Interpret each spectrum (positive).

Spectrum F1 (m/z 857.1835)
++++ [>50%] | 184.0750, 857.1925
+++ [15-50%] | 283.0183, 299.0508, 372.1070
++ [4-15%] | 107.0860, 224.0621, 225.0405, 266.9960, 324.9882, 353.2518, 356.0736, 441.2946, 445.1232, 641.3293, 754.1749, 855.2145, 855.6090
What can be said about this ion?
Low-mass fragments fit 107.0860 C8H11+. No formula scored well. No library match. RT 731 s.

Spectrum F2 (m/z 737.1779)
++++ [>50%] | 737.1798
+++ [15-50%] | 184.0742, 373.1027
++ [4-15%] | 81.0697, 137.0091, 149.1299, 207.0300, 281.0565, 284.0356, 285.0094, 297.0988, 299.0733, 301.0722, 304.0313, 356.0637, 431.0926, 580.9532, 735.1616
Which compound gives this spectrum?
Low-mass fragments fit 81.0697 C6H9+. No formula scored well. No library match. RT 732 s.

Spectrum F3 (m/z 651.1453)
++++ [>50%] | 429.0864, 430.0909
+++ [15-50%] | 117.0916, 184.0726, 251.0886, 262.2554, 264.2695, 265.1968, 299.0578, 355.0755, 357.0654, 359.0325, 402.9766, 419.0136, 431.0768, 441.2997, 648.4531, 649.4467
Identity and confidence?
Low-mass fragments fit 117.0916 C6H13O2+. No formula scored well. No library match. RT 742 s.

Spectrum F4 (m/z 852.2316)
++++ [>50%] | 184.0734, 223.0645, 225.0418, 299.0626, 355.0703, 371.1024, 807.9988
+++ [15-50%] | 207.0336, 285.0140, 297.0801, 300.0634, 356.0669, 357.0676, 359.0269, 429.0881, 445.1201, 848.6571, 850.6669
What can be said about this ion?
Reads as siloxane background ion. RT 747 s.

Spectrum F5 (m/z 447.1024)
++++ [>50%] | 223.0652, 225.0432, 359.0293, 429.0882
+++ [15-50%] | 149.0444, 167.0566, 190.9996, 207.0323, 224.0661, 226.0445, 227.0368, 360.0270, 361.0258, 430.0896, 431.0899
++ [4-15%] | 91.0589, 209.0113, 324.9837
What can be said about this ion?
Reads as siloxane background ion. RT 751 s.

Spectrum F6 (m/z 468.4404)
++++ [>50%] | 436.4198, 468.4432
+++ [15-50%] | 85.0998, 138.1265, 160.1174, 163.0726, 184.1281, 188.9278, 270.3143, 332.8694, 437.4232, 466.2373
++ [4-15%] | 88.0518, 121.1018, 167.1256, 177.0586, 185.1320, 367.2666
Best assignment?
Low-mass fragments fit 121.1018 C9H13+. No formula scored well. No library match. RT 767 s.

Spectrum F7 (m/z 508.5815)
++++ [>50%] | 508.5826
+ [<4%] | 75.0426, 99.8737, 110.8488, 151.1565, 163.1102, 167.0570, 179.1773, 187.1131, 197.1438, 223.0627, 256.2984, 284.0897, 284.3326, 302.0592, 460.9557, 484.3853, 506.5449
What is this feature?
Tentative composition C35H74N+. RT 776 s.

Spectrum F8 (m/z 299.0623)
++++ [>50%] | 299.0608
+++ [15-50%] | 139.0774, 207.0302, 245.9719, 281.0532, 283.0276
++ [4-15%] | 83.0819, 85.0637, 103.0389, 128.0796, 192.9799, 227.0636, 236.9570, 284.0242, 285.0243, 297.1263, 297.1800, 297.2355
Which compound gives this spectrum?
Tentative composition C20H12OP+. Possibly formed in the source. RT 788 s.

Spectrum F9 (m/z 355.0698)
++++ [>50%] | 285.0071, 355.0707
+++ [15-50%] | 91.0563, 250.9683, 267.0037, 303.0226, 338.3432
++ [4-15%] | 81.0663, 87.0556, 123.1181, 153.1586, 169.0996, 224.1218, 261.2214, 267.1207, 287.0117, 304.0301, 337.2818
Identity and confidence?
Low-mass fragments fit 87.0556 C3H7N2O+. No formula scored well. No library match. RT 799 s.

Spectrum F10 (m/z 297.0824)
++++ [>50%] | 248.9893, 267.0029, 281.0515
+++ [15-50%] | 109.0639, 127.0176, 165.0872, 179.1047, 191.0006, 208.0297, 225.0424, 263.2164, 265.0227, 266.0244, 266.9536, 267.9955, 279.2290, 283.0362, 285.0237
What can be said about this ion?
Tentative composition C12H13F3N2NaO2+. Much of the strong signal is not assigned to this ion. RT 816 s.

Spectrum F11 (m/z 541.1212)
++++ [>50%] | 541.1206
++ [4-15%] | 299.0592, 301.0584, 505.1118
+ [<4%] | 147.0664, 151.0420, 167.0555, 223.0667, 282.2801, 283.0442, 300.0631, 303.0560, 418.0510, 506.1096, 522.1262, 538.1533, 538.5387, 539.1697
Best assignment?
No formula scored well. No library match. RT 822 s.

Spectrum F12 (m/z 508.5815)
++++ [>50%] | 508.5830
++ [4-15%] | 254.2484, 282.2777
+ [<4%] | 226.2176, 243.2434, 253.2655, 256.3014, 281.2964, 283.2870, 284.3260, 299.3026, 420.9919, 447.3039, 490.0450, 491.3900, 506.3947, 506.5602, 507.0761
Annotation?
No formula scored well. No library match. RT 825 s.

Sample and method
Mass spectrometer: maXis 4G
Run type: blank
Data set: Nobel twin study blood plasma
Tags: blood, serum, twins, NAFLD, Cirrhosis
MassIVE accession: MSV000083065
